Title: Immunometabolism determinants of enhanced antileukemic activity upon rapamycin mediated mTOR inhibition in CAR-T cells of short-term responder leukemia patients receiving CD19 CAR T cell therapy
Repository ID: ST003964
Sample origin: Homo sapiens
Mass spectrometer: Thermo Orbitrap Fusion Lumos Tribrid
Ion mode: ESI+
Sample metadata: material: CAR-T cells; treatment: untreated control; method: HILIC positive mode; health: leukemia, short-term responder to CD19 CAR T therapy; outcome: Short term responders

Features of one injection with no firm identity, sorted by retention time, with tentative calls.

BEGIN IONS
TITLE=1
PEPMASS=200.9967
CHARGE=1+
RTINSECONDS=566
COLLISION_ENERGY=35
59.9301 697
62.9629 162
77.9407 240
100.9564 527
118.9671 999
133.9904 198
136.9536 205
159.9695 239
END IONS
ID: Likely inorganic or metal-containing ion. Estimated probability 0.80.

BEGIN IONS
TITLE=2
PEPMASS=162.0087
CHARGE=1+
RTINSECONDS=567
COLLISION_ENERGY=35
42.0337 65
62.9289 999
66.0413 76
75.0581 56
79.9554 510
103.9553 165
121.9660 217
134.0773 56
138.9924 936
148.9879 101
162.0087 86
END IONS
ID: Likely inorganic or metal-containing ion. Estimated probability 0.80.

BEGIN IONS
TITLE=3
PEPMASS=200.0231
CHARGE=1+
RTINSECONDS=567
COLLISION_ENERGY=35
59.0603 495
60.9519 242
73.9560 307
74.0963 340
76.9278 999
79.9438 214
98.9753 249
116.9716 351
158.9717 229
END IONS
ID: Likely inorganic or metal-containing ion. Estimated probability 0.80.
